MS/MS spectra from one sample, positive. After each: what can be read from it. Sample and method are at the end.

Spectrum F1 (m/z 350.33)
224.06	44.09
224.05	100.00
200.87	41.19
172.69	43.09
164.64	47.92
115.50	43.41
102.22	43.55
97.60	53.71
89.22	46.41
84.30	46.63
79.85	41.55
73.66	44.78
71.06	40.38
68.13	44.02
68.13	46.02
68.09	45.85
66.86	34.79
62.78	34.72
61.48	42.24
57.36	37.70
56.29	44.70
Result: The ion is C19H44NO4+. A better scan would help confirm this. RT = 16.5 min CE 30.

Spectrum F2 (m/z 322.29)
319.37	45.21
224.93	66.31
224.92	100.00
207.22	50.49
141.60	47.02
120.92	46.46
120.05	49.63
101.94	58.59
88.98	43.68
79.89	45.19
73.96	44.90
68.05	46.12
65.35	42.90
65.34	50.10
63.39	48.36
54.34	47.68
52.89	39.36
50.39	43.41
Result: The ion is C17H40NO4+. A better scan would help confirm this. RT = 16.6 min CE 30.

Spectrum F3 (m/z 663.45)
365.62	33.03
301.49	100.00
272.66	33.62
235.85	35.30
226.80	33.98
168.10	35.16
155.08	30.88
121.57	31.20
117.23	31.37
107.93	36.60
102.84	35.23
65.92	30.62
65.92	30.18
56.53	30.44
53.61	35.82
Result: The ion is C42H64O4P+. A better scan would help confirm this. RT = 16.6 min CE 30.

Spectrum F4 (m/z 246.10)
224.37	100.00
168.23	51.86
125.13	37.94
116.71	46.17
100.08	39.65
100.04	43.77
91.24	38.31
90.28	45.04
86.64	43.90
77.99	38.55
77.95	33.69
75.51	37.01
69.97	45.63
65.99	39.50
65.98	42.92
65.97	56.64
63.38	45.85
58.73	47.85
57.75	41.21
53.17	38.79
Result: Probably not a sample metabolite as such: calcium adduct ion, CaC9H20NO4+. A better scan would help confirm this. Confidence 0.84. RT = 16.6 min CE 30.

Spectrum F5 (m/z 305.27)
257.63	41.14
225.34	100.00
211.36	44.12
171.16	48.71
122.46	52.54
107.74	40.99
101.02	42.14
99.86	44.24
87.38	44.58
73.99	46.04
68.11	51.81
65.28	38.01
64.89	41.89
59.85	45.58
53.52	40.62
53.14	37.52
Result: Tentative composition C17H37O4+. Another ion of the same compound would help confirm this. RT = 16.6 min CE 30.

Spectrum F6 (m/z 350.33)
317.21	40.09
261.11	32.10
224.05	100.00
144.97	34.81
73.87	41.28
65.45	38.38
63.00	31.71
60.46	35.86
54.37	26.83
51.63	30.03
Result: The ion is C19H44NO4+. A better scan would help confirm this. RT = 16.6 min CE 30.

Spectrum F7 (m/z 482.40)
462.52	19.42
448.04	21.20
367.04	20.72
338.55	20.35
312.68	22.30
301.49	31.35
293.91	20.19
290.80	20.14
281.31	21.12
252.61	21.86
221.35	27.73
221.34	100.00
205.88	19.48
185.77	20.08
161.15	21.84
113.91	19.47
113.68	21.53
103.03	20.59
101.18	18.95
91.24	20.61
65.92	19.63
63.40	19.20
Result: The ion is C25H56NO7+. A better scan would help confirm this. RT = 16.5 min CE 30.

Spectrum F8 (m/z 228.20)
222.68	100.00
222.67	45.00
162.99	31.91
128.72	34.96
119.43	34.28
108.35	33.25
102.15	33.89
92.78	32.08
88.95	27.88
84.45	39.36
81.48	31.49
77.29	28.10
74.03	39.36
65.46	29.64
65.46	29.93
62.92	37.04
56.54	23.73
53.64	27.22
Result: The ion is C13H26NO2+. A better scan would help confirm this. RT = 16.6 min CE 30.

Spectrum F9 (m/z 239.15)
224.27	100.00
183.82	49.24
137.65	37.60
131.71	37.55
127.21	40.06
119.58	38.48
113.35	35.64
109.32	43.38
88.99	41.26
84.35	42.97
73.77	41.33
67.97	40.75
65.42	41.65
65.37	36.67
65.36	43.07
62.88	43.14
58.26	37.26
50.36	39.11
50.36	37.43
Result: The ion is C10H23O6+. A better scan would help confirm this. The spectrum may be mixed. RT = 16.5 min CE 30.

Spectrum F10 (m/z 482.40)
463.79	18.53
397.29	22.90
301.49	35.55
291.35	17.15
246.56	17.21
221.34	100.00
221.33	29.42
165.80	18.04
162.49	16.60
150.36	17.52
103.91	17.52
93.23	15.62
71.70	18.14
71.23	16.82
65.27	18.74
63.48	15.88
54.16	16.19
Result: The ion is C25H56NO7+. A better scan would help confirm this. RT = 16.6 min CE 30.

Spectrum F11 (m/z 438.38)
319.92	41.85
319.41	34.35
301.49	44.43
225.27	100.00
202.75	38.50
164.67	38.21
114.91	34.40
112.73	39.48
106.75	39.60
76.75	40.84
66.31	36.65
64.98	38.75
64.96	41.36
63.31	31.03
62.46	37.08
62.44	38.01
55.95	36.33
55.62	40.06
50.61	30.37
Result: The ion is C23H52NO6+. A better scan would help confirm this. RT = 16.6 min CE 30.

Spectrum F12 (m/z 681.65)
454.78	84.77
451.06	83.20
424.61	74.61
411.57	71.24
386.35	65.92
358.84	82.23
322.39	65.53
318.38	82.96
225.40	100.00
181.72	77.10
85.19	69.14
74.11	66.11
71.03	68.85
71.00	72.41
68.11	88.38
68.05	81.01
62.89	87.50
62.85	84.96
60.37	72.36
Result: The ion is C42H85N2O4+. A better scan would help confirm this. RT = 16.5 min CE 30.

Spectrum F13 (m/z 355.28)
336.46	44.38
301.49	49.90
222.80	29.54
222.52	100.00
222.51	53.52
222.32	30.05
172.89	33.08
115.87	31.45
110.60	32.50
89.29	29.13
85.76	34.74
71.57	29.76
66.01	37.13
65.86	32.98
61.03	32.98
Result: The ion is C19H40NaO4+. Another ion of the same compound would help confirm this. RT = 16.6 min CE 30.

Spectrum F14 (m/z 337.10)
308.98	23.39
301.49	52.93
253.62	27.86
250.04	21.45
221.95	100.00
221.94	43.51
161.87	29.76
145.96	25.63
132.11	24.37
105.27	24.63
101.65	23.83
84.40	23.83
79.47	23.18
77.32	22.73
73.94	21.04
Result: The ion is C18H18NaO5+. Another ion of the same compound would help confirm this. RT = 16.6 min CE 30.

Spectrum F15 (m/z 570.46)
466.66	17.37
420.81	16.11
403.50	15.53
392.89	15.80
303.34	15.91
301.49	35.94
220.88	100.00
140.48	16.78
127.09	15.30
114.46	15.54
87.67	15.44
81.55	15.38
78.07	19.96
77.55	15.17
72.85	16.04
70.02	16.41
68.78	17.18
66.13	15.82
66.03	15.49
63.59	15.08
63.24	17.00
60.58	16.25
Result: The ion is C29H64NO9+. A better scan would help confirm this. RT = 16.6 min CE 30.

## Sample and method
Mass spectrometer: Thermo Q Exactive HF-X Orbitrap
Study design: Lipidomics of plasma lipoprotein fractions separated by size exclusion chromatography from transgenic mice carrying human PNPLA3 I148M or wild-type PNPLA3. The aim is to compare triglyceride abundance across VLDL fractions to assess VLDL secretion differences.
Sample: method: reversed phase C30, polarity switching; run type: pooled QC; material: Blood (plasma); chromatography: Reversed phase; Thermo Accucore C30 (150 x 2.1 mm, 2.6 µm); sample source: Plasma VLDL Fraction
Study: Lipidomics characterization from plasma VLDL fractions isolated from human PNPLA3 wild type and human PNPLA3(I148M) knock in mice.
